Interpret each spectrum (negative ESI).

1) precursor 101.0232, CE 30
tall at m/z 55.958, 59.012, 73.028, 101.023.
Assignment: Best ion formula, uncertain: C4H5O3-. Confidence 0.52. The spectrum may be mixed. RT 14.7 min.
Assigned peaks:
59.012 C2H3O2- loss of C2H2O
73.028 C3H5O2- loss of CO
101.023 C4H5O3- precursor

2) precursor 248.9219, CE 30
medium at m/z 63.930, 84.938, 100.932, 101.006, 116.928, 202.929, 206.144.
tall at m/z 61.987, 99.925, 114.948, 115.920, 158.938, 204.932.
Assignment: Reads as inorganic or metal-containing ion. Confidence 0.80. RT 14.7 min.

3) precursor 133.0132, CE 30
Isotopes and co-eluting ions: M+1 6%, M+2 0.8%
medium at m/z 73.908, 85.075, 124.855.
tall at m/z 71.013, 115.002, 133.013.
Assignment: The ion is C4H5O5-. This scan alone may not settle the call. Confidence 0.96. RT 14.7 min.
Assigned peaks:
71.013 C3H3O2- loss of CH2O3
115.002 C4H3O4- loss of H2O
133.013 C4H5O5- precursor

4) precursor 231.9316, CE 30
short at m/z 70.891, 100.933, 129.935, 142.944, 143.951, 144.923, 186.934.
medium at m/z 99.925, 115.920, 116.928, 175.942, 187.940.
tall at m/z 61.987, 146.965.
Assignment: Reads as inorganic or metal-containing ion. Confidence 0.80. RT 14.7 min.

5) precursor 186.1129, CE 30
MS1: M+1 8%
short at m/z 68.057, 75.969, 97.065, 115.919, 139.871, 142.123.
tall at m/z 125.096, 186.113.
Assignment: Tentatively 9-amino-9-oxononanoic acid, NC(=O)CCCCCCCC(=O)O (C9H17NO3, [M-H]-). Likely class: Fatty Acyls. Confidence 0.50. RT 14.7 min.
Candidates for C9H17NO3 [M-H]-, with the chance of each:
9-amino-9-oxononanoic acid, NC(=O)CCCCCCCC(=O)O, p=50%
8-amino-2-methyl-8-oxooctanoic acid, CC(CCCCCC(N)=O)C(=O)O, p=4%
other, p=46%
Assigned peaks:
125.096 C8H13O- loss of CH3NO2
142.123 C8H16NO- loss of CO2
186.113 C9H16NO3- precursor

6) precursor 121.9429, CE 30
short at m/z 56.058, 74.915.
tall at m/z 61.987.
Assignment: Reads as inorganic or metal-containing ion. This scan alone may not settle the call. Confidence 0.68. RT 14.7 min.

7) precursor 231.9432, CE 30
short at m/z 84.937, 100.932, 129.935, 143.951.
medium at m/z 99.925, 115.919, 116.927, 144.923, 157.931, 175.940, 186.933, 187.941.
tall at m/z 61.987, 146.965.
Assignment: Reads as inorganic or metal-containing ion. Confidence 0.80. The spectrum may be mixed. RT 14.7 min.

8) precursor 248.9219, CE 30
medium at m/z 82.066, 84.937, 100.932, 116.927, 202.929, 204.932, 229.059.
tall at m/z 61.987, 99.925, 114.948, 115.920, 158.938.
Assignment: Reads as inorganic or metal-containing ion. Confidence 0.80. RT 14.7 min.

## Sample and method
Sample origin: Arabidopsis thaliana
Mass spectrometer: Thermo Q Exactive HF hybrid Orbitrap
Sample metadata: method: HILIC amide, negative mode; material: plant tissue
Title: Arabidopsis Nit1 knockout metabolomics
Repository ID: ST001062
